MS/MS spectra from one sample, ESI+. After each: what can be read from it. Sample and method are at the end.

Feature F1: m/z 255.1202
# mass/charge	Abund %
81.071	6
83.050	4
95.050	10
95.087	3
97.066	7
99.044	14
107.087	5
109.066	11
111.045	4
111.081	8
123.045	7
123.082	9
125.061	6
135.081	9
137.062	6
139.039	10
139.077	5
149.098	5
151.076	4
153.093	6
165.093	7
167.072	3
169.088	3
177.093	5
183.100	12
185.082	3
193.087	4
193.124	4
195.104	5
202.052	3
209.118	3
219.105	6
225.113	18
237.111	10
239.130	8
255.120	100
Ion formula probably C11H20NaO5+. The call may need more than this one scan. RT 1.7 min.

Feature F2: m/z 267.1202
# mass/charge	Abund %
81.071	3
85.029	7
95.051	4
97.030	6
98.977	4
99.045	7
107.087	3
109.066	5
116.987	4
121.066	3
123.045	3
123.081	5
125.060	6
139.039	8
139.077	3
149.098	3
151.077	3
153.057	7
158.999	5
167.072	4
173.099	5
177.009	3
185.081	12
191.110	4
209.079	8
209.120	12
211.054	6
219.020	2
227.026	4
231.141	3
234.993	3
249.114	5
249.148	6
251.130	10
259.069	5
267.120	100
Ion formula probably C12H20NaO5+. The call may need more than this one scan. RT 1.7 min.

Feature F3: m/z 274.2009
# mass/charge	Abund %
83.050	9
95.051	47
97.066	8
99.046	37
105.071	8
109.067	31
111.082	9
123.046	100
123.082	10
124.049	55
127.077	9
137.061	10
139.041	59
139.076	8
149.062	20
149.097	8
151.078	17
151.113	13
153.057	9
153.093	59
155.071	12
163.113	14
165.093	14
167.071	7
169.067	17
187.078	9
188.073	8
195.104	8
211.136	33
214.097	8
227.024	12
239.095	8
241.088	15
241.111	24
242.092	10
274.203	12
Ion formula probably C14H28NO4+. This scan alone may not settle the call. Some main peaks are unassigned, so the spectrum may be mixed. RT 1.7 min.

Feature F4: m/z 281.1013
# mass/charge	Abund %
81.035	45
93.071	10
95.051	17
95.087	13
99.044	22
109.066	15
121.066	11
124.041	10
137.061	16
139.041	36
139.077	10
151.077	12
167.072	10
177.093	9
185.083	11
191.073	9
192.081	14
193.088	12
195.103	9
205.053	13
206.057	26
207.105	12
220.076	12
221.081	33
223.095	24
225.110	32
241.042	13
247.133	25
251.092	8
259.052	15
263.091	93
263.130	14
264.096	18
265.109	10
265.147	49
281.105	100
Ion formula C14H17O6+; adduct and structure open. This scan alone may not settle the call. RT 1.7 min.

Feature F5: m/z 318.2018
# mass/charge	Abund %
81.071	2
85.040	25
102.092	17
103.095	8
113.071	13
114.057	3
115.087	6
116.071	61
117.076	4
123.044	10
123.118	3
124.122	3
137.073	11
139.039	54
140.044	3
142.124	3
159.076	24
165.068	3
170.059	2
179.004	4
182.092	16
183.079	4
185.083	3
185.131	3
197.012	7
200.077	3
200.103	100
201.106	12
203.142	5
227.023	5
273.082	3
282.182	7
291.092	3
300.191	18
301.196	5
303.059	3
C14H28N3O5+; most likely C14H27N3O5 as [M+H]+. No structure assigned. This scan alone may not settle the call. Confidence 0.78. RT 1.7 min.
Assigned peaks: 300.191 C14H26N3O4+ (loss of H2O); 282.182 C14H24N3O3+ (loss of 2 H2O); 200.103 C8H14N3O3+ (loss of C6H14O2); 159.076 C6H11N2O3+ (loss of C8H17NO2); 139.039 C7H7O3+ (loss of C7H21N3O2); 123.044 C7H7O2+ (loss of C7H21N3O3); 116.071 C5H10NO2+; 115.087 C5H11N2O+; 113.071 C5H9N2O+; 102.092 C5H12NO+; 85.040 C3H5N2O+

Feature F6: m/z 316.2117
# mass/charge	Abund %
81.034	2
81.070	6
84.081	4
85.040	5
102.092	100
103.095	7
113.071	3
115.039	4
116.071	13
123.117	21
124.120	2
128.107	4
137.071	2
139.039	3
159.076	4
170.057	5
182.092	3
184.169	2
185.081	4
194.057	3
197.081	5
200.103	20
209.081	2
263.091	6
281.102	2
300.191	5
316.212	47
C16H30NO5+; most likely C16H29NO5 as [M+H]+. No structure assigned. Confidence 0.85. RT 1.7 min.
Structure candidates for C16H29NO5 [M+H]+, most likely first: COC(=O)CCC(=O)OCCN1C(C)(C)CC(O)CC1(C)C, p=13%; something else, p=87%
Assigned peaks: 316.212 C16H30NO5+ precursor; 123.117 C9H15+ (loss of C7H15NO5); 116.071 C5H10NO2+; 115.039 C5H7O3+; 102.092 C5H12NO+; 84.081 C5H10N+; 81.070 C6H9+

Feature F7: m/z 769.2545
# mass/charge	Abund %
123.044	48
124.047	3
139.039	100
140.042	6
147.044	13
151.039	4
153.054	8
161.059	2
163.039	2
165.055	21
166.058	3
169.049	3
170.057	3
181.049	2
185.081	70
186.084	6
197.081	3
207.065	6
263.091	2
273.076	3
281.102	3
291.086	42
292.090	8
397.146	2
Ion formula probably C35H45O19+. Confidence 0.67. RT 1.7 min.
Assigned peaks: 291.086 C15H15O6+; 207.065 C11H11O4+; 185.081 C9H13O4+; 165.055 C9H9O3+; 153.054 C8H9O3+; 147.044 C9H7O2+; 139.039 C7H7O3+; 123.044 C7H7O2+

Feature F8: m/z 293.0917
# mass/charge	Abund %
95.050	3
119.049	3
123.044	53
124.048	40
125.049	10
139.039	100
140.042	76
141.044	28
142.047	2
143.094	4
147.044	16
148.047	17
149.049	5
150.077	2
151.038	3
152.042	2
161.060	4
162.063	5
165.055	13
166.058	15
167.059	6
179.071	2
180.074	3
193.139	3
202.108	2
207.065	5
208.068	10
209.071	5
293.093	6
By mass alone: 139.039 C7H7O3+, 123.044 C7H7O2+. RT 1.8 min.

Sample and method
Organism or sample type: Homo sapiens
Acquired on: Q Exactive
Preparation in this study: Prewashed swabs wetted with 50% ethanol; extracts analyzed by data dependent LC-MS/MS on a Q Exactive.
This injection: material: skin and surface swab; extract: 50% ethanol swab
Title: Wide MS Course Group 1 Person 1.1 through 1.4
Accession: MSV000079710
